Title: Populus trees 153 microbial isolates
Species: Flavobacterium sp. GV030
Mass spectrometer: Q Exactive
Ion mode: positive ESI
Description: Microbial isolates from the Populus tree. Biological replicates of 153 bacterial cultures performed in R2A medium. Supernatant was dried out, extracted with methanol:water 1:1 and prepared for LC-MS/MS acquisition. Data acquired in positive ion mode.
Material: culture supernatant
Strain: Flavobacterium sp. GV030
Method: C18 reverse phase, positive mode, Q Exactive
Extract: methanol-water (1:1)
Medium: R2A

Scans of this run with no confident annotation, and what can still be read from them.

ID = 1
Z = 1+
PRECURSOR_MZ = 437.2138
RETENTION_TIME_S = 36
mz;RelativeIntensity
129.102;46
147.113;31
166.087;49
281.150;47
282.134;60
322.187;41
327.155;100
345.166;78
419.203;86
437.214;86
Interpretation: Formula candidates: C19H29N6O6+ (score 0.21, explains 96%). Precursor loses H2O to 419.203. Low-mass fragments fit 147.113 C6H15N2O2+, 129.102 C6H13N2O+.

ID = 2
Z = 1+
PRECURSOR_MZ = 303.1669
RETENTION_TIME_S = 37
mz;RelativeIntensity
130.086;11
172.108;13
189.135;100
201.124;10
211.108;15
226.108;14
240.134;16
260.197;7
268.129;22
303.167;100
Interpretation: Best ion formula, uncertain: C12H23N4O5+. The call may need more than this one scan.
Fragment ions: 303.167 precursor; 268.129 C12H18N3O4+ (loss of H2O + NH3); 240.134 C11H18N3O3+ (loss of CH5NO2); 226.108 C11H16NO4+ (loss of CH7N3O); 211.108 C10H15N2O3+ (loss of C2H8N2O2); 201.124 C9H17N2O3+; 189.135 C7H17N4O2+; 172.108 C7H14N3O2+; 130.086 C6H12NO2+

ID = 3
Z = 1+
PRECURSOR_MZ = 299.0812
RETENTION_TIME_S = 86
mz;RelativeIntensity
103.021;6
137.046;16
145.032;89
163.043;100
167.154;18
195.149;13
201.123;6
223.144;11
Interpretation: [M+H]+ of C11H14N4O4S; a weak lead is 5'-Methylthioinosine, CSCC1OC(n2cnc3c(=O)[nH]cnc32)C(O)C1O or something close to it.
Possible structures for C11H14N4O4S [M+H]+ (probability): 5'-Methylthioinosine, CSCC1OC(n2cnc3c(=O)[nH]cnc32)C(O)C1O (26%); CSC1OC(Cn2cnc3c(=O)[nH]cnc32)C(O)C1O (4%); CSC1C(O)C(CO)OC1n1cnc2c(=O)[nH]cnc21 (3%); other (67%)
Fragment ions: 163.043 C6H11O3S+; 145.032 C6H9O2S+; 137.046 C5H5N4O+; 103.021 C4H7OS+

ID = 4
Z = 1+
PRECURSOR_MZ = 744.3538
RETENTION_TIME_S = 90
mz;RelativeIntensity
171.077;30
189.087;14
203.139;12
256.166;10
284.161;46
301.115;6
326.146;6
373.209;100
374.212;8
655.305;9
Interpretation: Best ion formula, uncertain: C30H50N9O13+.
Fragment ions: 655.305 C27H43N8O11+ (loss of C3H7NO2); 284.161 C13H22N3O4+; 256.166 C12H22N3O3+; 203.139 C9H19N2O3+; 189.087 C7H13N2O4+; 171.077 C7H11N2O3+

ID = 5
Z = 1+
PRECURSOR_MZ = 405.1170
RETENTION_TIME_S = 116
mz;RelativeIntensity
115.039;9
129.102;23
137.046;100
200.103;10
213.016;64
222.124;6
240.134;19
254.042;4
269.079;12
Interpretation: Formula candidates: C14H22N4O8P+ (score 0.34, explains 92%). Low-mass fragments fit 137.046 C5H5N4O+, 129.102 C6H13N2O+, 115.039 C5H7O3+.

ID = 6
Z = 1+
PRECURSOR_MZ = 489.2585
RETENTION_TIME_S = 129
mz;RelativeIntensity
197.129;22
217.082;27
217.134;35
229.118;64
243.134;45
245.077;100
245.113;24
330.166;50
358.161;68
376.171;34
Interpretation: Ion C21H37N4O9+, likely [M+H]+ of C21H36N4O9; structure open.
Fragment ions: 376.171 C15H26N3O8+; 358.161 C15H24N3O7+; 330.166 C14H24N3O6+; 245.113 C10H17N2O5+; 245.077 C9H13N2O6+; 243.134 C11H19N2O4+; 229.118 C10H17N2O4+; 217.134 C13H17N2O+; 217.082 C8H13N2O5+; 197.129 C10H17N2O2+

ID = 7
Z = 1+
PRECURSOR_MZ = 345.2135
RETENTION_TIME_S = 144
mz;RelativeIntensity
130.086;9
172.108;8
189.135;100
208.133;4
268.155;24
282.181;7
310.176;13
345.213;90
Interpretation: Best ion formula, uncertain: C15H29N4O5+.
Fragment ions: 345.213 precursor; 310.176 C15H24N3O4+ (loss of H2O + NH3); 282.181 C14H24N3O3+ (loss of CH5NO2); 268.155 C14H22NO4+ (loss of CH7N3O); 208.133 C12H18NO2+; 189.135 C7H17N4O2+; 172.108 C7H14N3O2+; 130.086 C6H12NO2+

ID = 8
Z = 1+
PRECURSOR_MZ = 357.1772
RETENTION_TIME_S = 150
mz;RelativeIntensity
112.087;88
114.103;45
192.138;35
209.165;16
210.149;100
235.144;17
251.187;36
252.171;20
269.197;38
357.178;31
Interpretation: Formula candidates: C15H25N4O6+ (score 0.55, explains 100%). If right, neutral C15H24N4O6, [M+H]+. Under C15H25N4O6+: assigned ions: 269.197 C13H25N4O2+, 252.171 C13H22N3O2+, 251.187 C13H23N4O+, 235.144 C13H19N2O2+, 210.149 C12H20NO2+, 209.165 C12H21N2O+, 192.138 C12H18NO+, 114.103 C5H12N3+, 112.087 C5H10N3+.

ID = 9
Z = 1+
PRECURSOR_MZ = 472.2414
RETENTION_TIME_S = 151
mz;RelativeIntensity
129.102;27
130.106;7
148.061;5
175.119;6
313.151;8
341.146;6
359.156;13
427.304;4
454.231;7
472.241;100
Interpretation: Best ion formula, uncertain: C20H34N5O8+. A better scan would help confirm this.
Fragment ions: 472.241 precursor; 454.231 C20H32N5O7+ (loss of H2O); 359.156 C14H23N4O7+; 341.146 C14H21N4O6+; 313.151 C13H21N4O5+; 175.119 C6H15N4O2+; 148.061 C5H10NO4+; 129.102 C6H13N2O+

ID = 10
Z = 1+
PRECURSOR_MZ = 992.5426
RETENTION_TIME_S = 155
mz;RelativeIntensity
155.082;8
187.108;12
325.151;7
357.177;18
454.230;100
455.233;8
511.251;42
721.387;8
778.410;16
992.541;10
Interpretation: Low-mass fragments fit 155.082 C7H11N2O2+.

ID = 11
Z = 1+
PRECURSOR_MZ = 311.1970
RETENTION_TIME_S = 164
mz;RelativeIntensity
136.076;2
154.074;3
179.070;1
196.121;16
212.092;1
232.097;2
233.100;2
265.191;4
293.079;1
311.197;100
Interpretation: Ion C16H27N2O4+, likely [M+H]+ of C16H26N2O4; structure open.
Fragment ions: 311.197 precursor; 265.191 C15H25N2O2+ (loss of CH2O2); 212.092 C10H14NO4+ (loss of C6H13N); 196.121 C10H16N2O2+•; 179.070 C10H11O3+; 154.074 C7H10N2O2+•; 136.076 C8H10NO+

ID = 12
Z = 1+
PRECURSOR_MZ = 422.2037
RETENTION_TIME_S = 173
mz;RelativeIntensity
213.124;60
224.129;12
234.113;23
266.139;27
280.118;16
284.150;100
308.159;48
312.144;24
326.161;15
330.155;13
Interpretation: Not annotated.

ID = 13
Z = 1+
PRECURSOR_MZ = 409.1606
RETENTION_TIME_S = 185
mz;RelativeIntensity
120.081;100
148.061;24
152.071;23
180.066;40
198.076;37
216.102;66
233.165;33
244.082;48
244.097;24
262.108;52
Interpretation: [M+H]+ of C19H24N2O8; a weak lead is O=C(O)CCCC(=O)NC(CCC(=O)O)C(=O)NC(Cc1ccccc1)C(=O)O or something close to it. Class: Carboxylic acids and derivatives.
Possible structures for C19H24N2O8 [M+H]+ (probability): O=C(O)CCCC(=O)NC(CCC(=O)O)C(=O)NC(Cc1ccccc1)C(=O)O (33%); other (67%)
Fragment ions: 262.108 C14H16NO4+; 244.097 C14H14NO3+; 244.082 C10H14NO6+; 233.165 C14H21N2O+; 216.102 C13H14NO2+; 198.076 C9H12NO4+; 180.066 C9H10NO3+; 152.071 C8H10NO2+; 148.061 C5H10NO4+; 120.081 C8H10N+

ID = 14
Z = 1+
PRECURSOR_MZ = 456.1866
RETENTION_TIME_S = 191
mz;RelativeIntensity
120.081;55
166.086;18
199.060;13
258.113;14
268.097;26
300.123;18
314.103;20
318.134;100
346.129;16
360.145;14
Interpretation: Best ion formula, uncertain: C21H30NO10+.
Fragment ions: 360.145 C19H22NO6+ (loss of C2H8O4); 346.129 C18H20NO6+; 318.134 C17H20NO5+; 258.113 C15H16NO3+; 199.060 C9H11O5+; 166.086 C9H12NO2+; 120.081 C8H10N+

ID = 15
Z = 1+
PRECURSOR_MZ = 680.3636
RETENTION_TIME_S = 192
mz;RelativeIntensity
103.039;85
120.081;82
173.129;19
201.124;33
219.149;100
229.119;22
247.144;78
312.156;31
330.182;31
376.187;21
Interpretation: Low-mass fragments fit 173.129 C8H17N2O2+, 120.081 C8H10N+, 103.039 C4H7O3+. Often a marker: 120.081 (phenylalanine immonium); isomers are possible.

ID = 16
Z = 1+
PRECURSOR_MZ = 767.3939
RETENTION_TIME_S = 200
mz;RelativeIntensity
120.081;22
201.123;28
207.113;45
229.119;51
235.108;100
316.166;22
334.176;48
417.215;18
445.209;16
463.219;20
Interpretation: Low-mass fragments fit 120.081 C8H10N+. Often a marker: 120.081 (phenylalanine immonium); isomers are possible.

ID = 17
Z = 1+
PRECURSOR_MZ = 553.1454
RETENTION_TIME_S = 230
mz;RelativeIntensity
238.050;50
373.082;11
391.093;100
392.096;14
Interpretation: Precursor loses C6H10O5 to 391.093, C6H12O6 to 373.082.

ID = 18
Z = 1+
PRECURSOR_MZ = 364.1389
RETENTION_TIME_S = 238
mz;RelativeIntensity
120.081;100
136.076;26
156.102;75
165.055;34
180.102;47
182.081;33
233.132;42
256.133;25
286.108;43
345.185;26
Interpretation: Best ion formula, uncertain: C18H22NO7+.
Fragment ions: 286.108 C16H16NO4+ (loss of C2H6O3); 256.133 C16H18NO2+; 182.081 C9H12NO3+; 180.102 C10H14NO2+; 165.055 C9H9O3+; 156.102 C8H14NO2+; 136.076 C8H10NO+; 120.081 C8H10N+

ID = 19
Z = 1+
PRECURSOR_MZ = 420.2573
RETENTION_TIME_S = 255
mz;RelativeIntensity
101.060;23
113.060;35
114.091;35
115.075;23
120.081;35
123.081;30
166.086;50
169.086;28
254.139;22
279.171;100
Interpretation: Low-mass fragments fit 123.081 C8H11O+, 120.081 C8H10N+, 115.075 C6H11O2+, 114.091 C6H12NO+, 113.060 C6H9O2+, 101.060 C5H9O2+. Often a marker: 120.081 (phenylalanine immonium); isomers are possible.

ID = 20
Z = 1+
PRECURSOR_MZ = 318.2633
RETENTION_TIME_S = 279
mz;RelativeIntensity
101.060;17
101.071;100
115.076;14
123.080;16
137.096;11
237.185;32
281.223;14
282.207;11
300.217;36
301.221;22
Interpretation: Low-mass fragments fit 115.076 C6H11O2+, 101.071 C4H9N2O+, 101.060 C5H9O2+.

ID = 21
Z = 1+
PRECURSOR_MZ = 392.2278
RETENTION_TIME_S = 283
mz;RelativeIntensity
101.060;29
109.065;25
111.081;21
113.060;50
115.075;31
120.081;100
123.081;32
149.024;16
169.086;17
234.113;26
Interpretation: Ion formula C18H34NO8+; adduct and structure open. A better scan would help confirm this.
Fragment ions: 169.086 C9H13O3+; 149.024 C8H5O3+; 123.081 C8H11O+; 115.075 C6H11O2+; 113.060 C6H9O2+; 111.081 C7H11O+; 109.065 C7H9O+; 101.060 C5H9O2+

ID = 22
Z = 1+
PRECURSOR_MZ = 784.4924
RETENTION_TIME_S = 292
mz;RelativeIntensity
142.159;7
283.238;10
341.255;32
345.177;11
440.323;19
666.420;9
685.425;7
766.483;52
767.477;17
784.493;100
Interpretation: Precursor loses H2O to 766.483. Low-mass fragments fit 142.159 C9H20N+.

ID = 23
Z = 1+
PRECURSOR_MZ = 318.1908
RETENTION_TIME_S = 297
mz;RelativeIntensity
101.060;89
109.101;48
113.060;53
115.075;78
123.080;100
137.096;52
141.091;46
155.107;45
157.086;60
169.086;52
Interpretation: Ion C15H28NO6+, likely [M+NH4]+ of C15H24O6; structure open.
Fragment ions: 169.086 C9H13O3+; 157.086 C8H13O3+; 155.107 C9H15O2+; 141.091 C8H13O2+; 137.096 C9H13O+; 123.080 C8H11O+; 115.075 C6H11O2+; 113.060 C6H9O2+; 109.101 C8H13+; 101.060 C5H9O2+

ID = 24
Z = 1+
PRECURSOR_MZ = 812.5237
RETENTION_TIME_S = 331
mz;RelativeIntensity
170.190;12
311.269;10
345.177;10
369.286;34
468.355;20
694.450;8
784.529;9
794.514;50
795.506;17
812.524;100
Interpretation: Precursor loses H2O to 794.514, CO to 784.529. Low-mass fragments fit 170.190 C11H24N+.

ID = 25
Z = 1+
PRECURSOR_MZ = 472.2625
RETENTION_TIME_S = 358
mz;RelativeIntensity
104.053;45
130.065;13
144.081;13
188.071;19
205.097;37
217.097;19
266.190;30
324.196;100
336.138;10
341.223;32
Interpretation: Formula candidates: C26H38N3O3S+ (score 0.35, explains 98%). Low-mass fragments fit 144.081 C10H10N+, 130.065 C9H8N+.

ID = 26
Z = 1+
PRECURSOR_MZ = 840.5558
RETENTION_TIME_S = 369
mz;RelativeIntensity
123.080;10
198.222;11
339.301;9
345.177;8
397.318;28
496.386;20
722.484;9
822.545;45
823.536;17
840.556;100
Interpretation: Precursor loses H2O to 822.545. Low-mass fragments fit 123.080 C8H11O+.

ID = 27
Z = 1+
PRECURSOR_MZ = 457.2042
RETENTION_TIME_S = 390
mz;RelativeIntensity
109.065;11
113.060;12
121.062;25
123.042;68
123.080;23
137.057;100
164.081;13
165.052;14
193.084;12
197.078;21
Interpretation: Ion C20H34NaO10+, likely [M+Na]+ of C20H34O10; structure open.
Fragment ions: 197.078 C8H14NaO4+; 193.084 C9H14NaO3+; 165.052 C7H10NaO3+; 137.057 C6H10NaO2+; 123.080 C8H11O+; 123.042 C5H8NaO2+; 121.062 C6H10NaO+; 113.060 C6H9O2+; 109.065 C7H9O+

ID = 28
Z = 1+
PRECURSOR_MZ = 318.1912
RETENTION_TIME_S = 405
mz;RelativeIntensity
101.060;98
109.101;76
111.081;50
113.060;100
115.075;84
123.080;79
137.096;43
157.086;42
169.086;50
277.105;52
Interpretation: Ion C15H28NO6+, likely [M+NH4]+ of C15H24O6; structure open.
Fragment ions: 169.086 C9H13O3+; 157.086 C8H13O3+; 137.096 C9H13O+; 123.080 C8H11O+; 115.075 C6H11O2+; 113.060 C6H9O2+; 111.081 C7H11O+; 109.101 C8H13+; 101.060 C5H9O2+

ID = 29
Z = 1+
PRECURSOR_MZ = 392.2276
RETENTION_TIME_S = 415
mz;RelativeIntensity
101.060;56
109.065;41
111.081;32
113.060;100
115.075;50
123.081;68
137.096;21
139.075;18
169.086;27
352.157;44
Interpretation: Ion C18H34NO8+, likely [M+NH4]+ of C18H30O8; structure open.
Fragment ions: 169.086 C9H13O3+; 139.075 C8H11O2+; 137.096 C9H13O+; 123.081 C8H11O+; 115.075 C6H11O2+; 113.060 C6H9O2+; 111.081 C7H11O+; 109.065 C7H9O+; 101.060 C5H9O2+

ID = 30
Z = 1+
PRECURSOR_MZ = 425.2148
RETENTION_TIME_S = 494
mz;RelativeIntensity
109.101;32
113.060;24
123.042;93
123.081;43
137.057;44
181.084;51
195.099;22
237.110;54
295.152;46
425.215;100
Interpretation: Ion C20H34NaO8+, likely [M+Na]+ of C20H34O8; structure open.
Fragment ions: 425.215 precursor; 295.152 C14H24NaO5+; 237.110 C11H18NaO4+; 195.099 C9H16NaO3+; 181.084 C8H14NaO3+; 137.057 C6H10NaO2+; 123.081 C8H11O+; 123.042 C5H8NaO2+; 113.060 C6H9O2+; 109.101 C8H13+
